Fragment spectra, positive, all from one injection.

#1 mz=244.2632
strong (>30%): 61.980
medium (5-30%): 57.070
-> Tentative composition C15H34NO+. Some main peaks are unassigned, so the spectrum may be mixed. It comes off at 360 s.

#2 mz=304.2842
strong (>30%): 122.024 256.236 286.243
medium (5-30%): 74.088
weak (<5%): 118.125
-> Tentative composition C17H38NO3+. This scan alone may not settle the call. Some main peaks are unassigned, so the spectrum may be mixed. It comes off at 361 s.

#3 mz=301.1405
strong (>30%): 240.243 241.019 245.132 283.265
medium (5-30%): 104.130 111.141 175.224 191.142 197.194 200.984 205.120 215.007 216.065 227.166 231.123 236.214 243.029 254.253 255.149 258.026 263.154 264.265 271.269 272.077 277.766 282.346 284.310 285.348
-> Tentative composition C16H22NaO4+. Another ion of the same compound would help confirm this. It comes off at 380 s.

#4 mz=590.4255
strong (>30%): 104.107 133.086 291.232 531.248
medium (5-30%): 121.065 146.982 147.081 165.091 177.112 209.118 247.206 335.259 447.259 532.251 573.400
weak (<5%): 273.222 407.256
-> The ion is C31H60NO9+. Class: Phenol ethers. It comes off at 383 s.
Peaks:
  121.065: C8H9O+
  147.081: C10H11O+
  165.091: C10H13O2+
  209.118: C12H17O3+
  247.206: C17H27O+
  273.222: C19H29O+
  291.232: C19H31O2+
  447.259: C22H39O9+ loss of C9H21N
  573.400: C31H57O9+ loss of NH3

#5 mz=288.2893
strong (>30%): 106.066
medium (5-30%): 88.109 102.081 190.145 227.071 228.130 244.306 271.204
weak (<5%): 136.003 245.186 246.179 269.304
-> Tentative composition C17H38NO2+. It comes off at 387 s.

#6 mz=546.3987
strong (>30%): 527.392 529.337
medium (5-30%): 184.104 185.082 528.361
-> The ion is C29H56NO8+. This scan alone may not settle the call. Some main peaks are unassigned, so the spectrum may be mixed. It comes off at 393 s.

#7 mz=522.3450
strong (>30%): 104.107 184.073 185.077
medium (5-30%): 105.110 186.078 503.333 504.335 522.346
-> Likely the lipid LPC 18:2 (C26H50NO7P, [M+H]+). The selected precursor is its M+2 isotope peak. It comes off at 400 s.

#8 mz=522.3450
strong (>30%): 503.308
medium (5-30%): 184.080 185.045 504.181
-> The ion is C26H51NO7P+. The selected precursor is its M+2 isotope peak. It comes off at 401 s.

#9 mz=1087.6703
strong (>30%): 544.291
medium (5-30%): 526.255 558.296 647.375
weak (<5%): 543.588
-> The ion is C56H101N2O14P2+. This scan alone may not settle the call. Some main peaks are unassigned, so the spectrum may be mixed. It comes off at 401 s.

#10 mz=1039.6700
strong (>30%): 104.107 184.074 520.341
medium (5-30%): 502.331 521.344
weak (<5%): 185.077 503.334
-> Tentative composition C52H101N2O14P2+. It comes off at 404 s.
Peaks:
  104.107: C5H14NO+
  184.074: C5H15NO4P+

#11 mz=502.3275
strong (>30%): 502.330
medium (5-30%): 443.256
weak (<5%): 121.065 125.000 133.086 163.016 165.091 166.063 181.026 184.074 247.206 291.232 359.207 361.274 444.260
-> Tentative composition C26H49NO6P+. It comes off at 405 s.
Peaks:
  121.065: C8H9O+
  125.000: C2H6O4P+
  163.016: C5H8O4P+
  165.091: C10H13O2+
  166.063: C5H13NO3P+
  181.026: C5H10O5P+
  184.074: C5H15NO4P+
  247.206: C17H27O+
  291.232: C19H31O2+
  361.274: C23H37O3+ loss of C3H12NO3P
  443.256: C23H40O6P+ loss of C3H9N
  502.330: C26H49NO6P+ precursor

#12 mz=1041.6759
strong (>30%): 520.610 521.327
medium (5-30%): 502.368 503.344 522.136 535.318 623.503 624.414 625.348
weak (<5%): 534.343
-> Tentative composition C52H101N2O14P2+. The selected precursor is its M+2 isotope peak. It comes off at 406 s.

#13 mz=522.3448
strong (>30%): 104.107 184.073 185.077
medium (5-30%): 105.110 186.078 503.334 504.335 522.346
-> Likely the lipid LPC 18:2 (C26H50NO7P, [M+H]+). The selected precursor is its M+2 isotope peak. It comes off at 410 s.

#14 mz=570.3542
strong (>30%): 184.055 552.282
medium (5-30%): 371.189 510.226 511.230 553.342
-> The ion is C30H53NO7P+. This scan alone may not settle the call. Some main peaks are unassigned, so the spectrum may be mixed. It comes off at 418 s.

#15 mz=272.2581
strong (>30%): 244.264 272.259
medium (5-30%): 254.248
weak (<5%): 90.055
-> Likely formula C16H33NO2 ([M+H]+, ion C16H34NO2+). It comes off at 422 s.
Peaks:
  90.055: C3H8NO2+ loss of C13H26
  244.264: C15H34NO+ loss of CO
  254.248: C16H32NO+ loss of H2O
  272.259: C16H34NO2+ precursor

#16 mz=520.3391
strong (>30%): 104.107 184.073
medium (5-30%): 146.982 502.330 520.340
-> Likely formula C26H50NO7P ([M+H]+, ion C26H51NO7P+). It comes off at 424 s.
Peaks:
  104.107: C5H14NO+
  184.073: C5H15NO4P+
  502.330: C26H49NO6P+ loss of H2O
  520.340: C26H51NO7P+ precursor

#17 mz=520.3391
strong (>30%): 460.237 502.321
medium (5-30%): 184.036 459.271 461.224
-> Tentative composition C26H51NO7P+. It comes off at 424 s.

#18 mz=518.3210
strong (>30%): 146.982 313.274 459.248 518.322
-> Tentatively the lipid LPC 16:0 (C24H50NO7P, [M+Na]+). It comes off at 424 s.
Peaks:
  146.982: C2H5NaO4P+
  313.274: C19H37O3+
  459.248: C21H41NaO7P+ loss of C3H9N
  518.322: C24H50NNaO7P+ precursor

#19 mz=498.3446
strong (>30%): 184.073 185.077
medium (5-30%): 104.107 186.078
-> Tentative composition C24H51NO7P+. The selected precursor is its M+2 isotope peak. It comes off at 430 s.

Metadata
Organism: Homo sapiens
Sample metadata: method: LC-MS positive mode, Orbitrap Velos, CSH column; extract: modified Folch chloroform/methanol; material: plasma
Project: From prevention to disease perturbations: A multi-omic assessment of exercise and myocardial infarctions
